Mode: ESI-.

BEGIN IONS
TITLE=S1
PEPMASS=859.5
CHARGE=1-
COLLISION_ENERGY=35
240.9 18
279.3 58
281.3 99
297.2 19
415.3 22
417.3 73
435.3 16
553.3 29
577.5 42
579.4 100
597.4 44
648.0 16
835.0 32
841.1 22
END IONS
Ion formula probably C45H80O13P-. The call may need more than this one scan. Estimated probability 0.79. tR 65.7 min.

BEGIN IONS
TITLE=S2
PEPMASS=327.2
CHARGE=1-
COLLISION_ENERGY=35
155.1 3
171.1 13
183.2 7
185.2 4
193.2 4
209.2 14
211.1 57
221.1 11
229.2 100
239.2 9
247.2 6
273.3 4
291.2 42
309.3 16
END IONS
Ion formula probably C18H31O5-. The call may need more than this one scan. tR 59.8 min.

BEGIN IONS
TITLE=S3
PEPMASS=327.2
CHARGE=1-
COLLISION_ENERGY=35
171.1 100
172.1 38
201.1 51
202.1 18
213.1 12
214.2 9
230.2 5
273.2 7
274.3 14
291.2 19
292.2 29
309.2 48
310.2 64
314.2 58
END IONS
Ion formula probably C18H31O5-. The call may need more than this one scan. tR 63.8 min.

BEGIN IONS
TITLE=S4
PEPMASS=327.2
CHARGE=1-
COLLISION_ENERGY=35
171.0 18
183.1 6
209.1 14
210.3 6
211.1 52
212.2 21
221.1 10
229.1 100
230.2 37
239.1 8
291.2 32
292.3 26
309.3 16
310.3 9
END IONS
Ion formula probably C18H31O5-. The call may need more than this one scan. tR 60.0 min.

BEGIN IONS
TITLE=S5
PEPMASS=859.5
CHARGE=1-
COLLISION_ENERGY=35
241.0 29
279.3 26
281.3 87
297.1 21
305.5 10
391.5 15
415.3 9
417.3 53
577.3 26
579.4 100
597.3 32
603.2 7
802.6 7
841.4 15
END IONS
Ion formula probably C45H80O13P-. The call may need more than this one scan. tR 64.5 min.

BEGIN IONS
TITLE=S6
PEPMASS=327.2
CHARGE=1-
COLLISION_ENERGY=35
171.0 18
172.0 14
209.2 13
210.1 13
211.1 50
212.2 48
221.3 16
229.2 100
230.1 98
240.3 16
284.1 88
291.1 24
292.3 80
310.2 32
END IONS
Ion formula probably C18H31O5-. The call may need more than this one scan. tR 60.1 min.

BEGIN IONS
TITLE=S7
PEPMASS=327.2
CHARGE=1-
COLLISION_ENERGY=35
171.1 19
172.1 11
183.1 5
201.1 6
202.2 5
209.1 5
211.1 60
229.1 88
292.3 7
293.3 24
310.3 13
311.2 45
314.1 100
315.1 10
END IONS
Ion formula probably C18H31O5-. The call may need more than this one scan. tR 63.8 min.

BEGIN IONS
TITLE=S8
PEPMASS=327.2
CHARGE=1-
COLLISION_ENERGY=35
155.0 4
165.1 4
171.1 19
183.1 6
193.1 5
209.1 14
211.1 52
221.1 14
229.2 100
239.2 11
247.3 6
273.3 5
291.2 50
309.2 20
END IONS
Ion formula probably C18H31O5-. The call may need more than this one scan. tR 59.7 min.

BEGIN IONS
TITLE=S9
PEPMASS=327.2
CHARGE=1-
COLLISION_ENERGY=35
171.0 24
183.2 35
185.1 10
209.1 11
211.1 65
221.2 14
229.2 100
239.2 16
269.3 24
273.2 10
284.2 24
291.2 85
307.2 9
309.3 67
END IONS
Ion formula probably C18H31O5-. The call may need more than this one scan. tR 60.2 min.

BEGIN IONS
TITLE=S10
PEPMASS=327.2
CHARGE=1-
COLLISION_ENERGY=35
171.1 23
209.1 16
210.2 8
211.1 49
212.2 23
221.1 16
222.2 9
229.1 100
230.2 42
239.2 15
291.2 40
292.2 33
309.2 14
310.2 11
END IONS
Ion formula probably C18H31O5-. The call may need more than this one scan. tR 59.5 min.

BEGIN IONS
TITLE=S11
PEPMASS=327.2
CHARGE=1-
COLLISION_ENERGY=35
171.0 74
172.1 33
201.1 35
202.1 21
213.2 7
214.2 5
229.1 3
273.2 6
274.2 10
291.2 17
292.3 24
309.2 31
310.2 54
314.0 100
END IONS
Ion formula probably C18H31O5-. The call may need more than this one scan. tR 63.7 min.

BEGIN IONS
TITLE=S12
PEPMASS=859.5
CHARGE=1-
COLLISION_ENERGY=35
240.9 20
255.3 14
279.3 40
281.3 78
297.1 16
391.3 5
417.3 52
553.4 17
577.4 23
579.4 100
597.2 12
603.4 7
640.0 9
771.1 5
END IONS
Ion formula probably C45H80O13P-. The call may need more than this one scan. tR 64.6 min.

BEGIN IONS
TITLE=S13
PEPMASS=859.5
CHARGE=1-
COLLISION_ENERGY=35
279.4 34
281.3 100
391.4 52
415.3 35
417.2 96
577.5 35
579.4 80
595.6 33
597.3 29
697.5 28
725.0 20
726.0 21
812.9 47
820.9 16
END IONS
Ion formula probably C45H80O13P-. The call may need more than this one scan. tR 60.7 min.

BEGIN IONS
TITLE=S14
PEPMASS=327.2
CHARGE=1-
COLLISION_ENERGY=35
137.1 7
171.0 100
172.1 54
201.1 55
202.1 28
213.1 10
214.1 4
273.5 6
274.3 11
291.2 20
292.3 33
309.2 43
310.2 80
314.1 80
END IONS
Ion formula probably C18H31O5-. The call may need more than this one scan. tR 63.9 min.

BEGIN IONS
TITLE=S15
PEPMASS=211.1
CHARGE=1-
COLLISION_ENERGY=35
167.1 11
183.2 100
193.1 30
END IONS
Ion formula probably C12H19O3-. The call may need more than this one scan. tR 61.7 min.

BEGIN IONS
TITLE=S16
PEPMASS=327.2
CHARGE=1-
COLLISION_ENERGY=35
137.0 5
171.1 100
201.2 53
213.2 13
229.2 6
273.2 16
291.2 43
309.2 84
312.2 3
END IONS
Ion formula probably C18H31O5-. The call may need more than this one scan. tR 64.0 min.

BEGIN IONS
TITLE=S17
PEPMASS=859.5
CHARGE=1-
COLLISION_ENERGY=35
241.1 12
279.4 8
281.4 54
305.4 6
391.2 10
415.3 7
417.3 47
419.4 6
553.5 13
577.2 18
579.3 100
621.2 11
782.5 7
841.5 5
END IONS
Ion formula probably C45H80O13P-. The call may need more than this one scan. tR 65.0 min.

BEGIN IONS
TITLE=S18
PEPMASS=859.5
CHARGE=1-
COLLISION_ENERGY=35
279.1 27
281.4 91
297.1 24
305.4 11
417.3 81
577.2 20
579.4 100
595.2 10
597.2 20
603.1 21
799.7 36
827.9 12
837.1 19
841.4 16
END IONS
Ion formula probably C45H80O13P-. The call may need more than this one scan. tR 61.2 min.

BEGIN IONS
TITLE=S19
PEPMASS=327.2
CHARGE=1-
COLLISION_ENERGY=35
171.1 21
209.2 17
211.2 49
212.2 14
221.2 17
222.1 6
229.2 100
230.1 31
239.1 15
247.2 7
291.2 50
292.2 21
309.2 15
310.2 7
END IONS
Ion formula probably C18H31O5-. The call may need more than this one scan. tR 59.5 min.

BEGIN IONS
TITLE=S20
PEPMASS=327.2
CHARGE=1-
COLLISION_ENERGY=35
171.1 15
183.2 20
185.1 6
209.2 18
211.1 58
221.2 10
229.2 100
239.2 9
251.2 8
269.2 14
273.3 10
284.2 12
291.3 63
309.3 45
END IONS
Ion formula probably C18H31O5-. The call may need more than this one scan. tR 60.2 min.

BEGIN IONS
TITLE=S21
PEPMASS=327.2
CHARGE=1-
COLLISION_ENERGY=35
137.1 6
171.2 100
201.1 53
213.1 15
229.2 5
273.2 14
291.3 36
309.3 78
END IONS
Ion formula probably C18H31O5-. The call may need more than this one scan. tR 63.9 min.

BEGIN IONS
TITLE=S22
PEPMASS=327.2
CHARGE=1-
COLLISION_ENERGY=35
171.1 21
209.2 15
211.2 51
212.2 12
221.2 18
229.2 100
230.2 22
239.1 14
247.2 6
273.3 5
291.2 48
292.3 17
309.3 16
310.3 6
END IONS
Ion formula probably C18H31O5-. The call may need more than this one scan. tR 59.6 min.

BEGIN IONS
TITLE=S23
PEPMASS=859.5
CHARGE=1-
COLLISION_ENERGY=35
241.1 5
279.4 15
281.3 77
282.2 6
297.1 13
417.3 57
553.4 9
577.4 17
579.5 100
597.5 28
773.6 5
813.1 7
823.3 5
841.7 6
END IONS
Ion formula probably C45H80O13P-. The call may need more than this one scan. Estimated probability 0.82. tR 65.1 min.

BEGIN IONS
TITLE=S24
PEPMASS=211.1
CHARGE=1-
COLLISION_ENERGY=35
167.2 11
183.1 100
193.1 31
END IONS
Ion formula probably C12H19O3-. The call may need more than this one scan. tR 62.2 min.

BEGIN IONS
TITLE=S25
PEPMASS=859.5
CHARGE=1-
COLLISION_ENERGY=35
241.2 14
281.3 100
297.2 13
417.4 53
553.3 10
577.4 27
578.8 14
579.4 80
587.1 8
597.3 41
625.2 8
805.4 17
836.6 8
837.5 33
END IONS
Ion formula probably C45H80O13P-. The call may need more than this one scan. tR 62.8 min.

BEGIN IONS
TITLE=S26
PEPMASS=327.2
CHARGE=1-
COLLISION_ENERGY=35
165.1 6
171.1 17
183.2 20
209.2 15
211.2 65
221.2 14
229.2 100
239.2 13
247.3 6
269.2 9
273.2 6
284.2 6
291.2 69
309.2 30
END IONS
Ion formula probably C18H31O5-. The call may need more than this one scan. tR 60.1 min.

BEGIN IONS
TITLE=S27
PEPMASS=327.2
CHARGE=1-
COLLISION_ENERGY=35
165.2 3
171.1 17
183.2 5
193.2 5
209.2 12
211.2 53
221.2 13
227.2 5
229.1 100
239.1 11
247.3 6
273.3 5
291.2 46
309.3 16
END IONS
Ion formula probably C18H31O5-. The call may need more than this one scan. tR 59.7 min.

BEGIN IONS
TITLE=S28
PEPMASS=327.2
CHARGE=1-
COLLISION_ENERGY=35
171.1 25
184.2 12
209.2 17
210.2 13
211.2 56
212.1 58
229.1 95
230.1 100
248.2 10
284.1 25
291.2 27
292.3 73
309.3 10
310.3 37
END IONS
Ion formula probably C18H31O5-. The call may need more than this one scan. tR 60.0 min.

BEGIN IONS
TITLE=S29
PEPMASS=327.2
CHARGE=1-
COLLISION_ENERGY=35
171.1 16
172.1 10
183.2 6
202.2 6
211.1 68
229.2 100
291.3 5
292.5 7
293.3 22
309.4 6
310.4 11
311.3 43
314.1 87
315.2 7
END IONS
Ion formula probably C18H31O5-. The call may need more than this one scan. tR 63.8 min.

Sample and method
Listed for the study as a whole: food metagenome, blank sample
Acquired on: LTQ-FT (Thermo Fisher Scientific)
This injection: food: Bread; organism: food metagenome
Title: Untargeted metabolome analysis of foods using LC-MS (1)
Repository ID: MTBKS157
